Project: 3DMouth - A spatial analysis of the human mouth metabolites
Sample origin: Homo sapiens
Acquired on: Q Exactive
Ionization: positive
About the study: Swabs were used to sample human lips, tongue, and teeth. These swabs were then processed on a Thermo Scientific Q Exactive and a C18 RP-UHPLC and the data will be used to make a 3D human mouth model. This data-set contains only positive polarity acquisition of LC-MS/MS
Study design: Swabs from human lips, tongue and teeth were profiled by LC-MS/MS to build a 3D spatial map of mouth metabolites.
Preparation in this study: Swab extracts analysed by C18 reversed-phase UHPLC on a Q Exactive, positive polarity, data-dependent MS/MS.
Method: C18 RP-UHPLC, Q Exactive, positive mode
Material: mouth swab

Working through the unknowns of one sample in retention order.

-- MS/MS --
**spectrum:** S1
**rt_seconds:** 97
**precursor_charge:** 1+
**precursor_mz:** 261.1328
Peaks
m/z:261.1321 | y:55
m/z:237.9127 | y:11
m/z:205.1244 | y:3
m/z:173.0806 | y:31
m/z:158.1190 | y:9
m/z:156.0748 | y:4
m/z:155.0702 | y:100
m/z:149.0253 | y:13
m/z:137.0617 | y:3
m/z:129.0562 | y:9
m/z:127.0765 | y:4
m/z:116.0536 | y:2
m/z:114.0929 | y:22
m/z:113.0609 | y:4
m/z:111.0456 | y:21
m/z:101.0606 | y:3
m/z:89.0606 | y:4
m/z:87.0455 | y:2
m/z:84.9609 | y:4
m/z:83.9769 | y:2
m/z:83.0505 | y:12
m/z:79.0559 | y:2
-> Likely magnesium adduct ion: MgC12H19N3O2+. Confidence 0.65.

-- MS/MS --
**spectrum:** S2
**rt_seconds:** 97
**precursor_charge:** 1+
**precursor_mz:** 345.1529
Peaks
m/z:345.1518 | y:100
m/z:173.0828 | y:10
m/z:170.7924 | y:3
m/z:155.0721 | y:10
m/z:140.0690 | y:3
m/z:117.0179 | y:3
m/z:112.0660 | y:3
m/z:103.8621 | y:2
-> Ion formula probably C14H26NaO8+. This ion alone may not settle the call. Confidence 0.85.
Peaks: 173.0828 C8H13O4+ loss of C6H13NaO4 | 345.1518 C14H26NaO8+ precursor

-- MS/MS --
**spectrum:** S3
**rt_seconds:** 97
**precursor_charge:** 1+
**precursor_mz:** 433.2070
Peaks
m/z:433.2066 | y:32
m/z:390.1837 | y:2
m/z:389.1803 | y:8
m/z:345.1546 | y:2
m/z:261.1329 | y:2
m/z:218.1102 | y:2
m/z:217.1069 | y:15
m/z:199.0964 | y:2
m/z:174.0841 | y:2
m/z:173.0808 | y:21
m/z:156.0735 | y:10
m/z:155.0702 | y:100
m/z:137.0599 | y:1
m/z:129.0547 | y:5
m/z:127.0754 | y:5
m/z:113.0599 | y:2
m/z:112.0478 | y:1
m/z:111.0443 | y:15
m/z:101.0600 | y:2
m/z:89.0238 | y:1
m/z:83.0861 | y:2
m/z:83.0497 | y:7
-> Tentatively 1,4,7,14,17,20-hexaoxacyclohexacosane-8,13,21,26-tetrone, O=C1CCCCC(=O)OCCOCCOC(=O)CCCCC(=O)OCCOCCO1 (C20H32O10, [M+H]+). Class: Carboxylic acids and derivatives. Confidence 0.67.
Chance of each structure for C20H32O10 [M+H]+: 67% 1,4,7,14,17,20-hexaoxacyclohexacosane-8,13,21,26-tetrone, O=C1CCCCC(=O)OCCOCCOC(=O)CCCCC(=O)OCCOCCO1 | 33% other
Peaks: 83.0497 C5H7O+ | 111.0443 C6H7O2+ | 127.0754 C7H11O2+ | 129.0547 C6H9O3+ | 173.0808 C8H13O4+ | 217.1069 C10H17O5+ | 389.1803 C18H29O9+ loss of C2H4O | 433.2066 C20H33O10+ precursor

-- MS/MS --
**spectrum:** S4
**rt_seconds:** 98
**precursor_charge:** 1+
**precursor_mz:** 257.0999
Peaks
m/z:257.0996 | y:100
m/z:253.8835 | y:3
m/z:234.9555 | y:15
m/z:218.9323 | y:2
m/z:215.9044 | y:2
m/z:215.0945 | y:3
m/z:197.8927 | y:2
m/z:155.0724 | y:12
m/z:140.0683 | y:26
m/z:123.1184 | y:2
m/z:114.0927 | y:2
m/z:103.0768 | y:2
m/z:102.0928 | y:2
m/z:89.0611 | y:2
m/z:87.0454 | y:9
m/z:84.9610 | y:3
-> Ion formula probably C10H18NaO6+. This ion alone may not settle the call.

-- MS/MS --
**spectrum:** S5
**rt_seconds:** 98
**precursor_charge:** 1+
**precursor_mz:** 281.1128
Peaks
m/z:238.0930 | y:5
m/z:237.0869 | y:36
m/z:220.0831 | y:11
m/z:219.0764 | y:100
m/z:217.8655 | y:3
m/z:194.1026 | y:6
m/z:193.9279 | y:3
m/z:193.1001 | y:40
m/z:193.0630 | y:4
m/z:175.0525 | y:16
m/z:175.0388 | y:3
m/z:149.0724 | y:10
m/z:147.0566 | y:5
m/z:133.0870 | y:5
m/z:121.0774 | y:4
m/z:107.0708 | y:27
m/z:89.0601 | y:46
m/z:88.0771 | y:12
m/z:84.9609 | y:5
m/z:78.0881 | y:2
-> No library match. Tentative formulas, best first: C13H17N2O5+ (score 0.53, explains 82%). Top candidate: [M+H]+ of C13H16N2O5. If C13H17N2O5+: assigned ions: 237.0869 C11H13N2O4+, 219.0764 C11H11N2O3+, 193.1001 C10H13N2O2+, 193.0630 C9H9N2O3+, 175.0525 C9H7N2O2+, 149.0724 C8H9N2O+, 147.0566 C8H7N2O+, 107.0708 C4H11O3+, 89.0601 C4H9O2+, 88.0771 C4H10NO+. Precursor loses C5H8O4 to 149.0724.

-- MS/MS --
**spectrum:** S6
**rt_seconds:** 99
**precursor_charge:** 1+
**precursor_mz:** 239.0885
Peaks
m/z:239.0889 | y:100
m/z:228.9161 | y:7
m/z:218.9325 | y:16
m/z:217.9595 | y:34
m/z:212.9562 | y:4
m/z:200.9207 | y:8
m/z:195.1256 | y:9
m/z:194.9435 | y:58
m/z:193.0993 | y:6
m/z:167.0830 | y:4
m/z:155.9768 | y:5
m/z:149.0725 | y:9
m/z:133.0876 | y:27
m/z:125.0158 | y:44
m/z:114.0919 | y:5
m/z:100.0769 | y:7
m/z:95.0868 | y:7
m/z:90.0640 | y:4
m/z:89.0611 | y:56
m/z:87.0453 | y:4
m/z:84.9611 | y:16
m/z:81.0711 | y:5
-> Ion formula probably C10H16NaO5+. This ion alone may not settle the call. Some main peaks are unassigned, so the spectrum may be mixed.

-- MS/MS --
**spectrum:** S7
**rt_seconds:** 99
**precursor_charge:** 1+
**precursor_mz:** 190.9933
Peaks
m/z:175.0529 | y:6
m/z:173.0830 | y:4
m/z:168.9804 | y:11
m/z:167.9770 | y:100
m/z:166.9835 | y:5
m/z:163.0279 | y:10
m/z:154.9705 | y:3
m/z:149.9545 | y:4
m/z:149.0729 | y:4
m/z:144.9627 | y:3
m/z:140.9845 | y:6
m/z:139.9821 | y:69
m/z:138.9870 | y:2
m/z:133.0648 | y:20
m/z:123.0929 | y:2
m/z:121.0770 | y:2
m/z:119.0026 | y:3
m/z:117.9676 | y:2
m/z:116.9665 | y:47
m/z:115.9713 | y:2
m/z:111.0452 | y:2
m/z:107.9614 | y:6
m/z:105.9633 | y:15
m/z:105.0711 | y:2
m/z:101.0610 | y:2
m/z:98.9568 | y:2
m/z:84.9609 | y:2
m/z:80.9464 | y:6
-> Reads as inorganic or metal-containing ion. Confidence 0.80.

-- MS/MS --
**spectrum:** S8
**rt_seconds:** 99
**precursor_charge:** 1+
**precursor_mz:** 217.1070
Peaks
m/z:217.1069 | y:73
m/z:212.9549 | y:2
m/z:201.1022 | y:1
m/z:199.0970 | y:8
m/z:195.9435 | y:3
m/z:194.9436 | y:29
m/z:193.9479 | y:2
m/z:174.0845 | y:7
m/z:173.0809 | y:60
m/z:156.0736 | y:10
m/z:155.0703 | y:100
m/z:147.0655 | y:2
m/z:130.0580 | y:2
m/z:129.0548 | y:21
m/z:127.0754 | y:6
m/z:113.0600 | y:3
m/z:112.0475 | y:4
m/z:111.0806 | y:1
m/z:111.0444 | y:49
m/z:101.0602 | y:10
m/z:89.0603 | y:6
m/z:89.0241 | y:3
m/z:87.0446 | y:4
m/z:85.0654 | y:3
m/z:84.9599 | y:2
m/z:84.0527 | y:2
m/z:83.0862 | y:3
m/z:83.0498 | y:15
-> Ion formula probably C10H17O5+. Confidence 0.86.
Peaks: 83.0498 C5H7O+ loss of C5H10O4 | 89.0603 C4H9O2+ loss of C6H8O3 | 101.0602 C5H9O2+ loss of C5H8O3 | 111.0444 C6H7O2+ loss of C4H10O3 | 127.0754 C7H11O2+ loss of C3H6O3 | 129.0548 C6H9O3+ loss of C4H8O2 | 173.0809 C8H13O4+ loss of C2H4O | 199.0970 C10H15O4+ loss of H2O | 217.1069 C10H17O5+ precursor
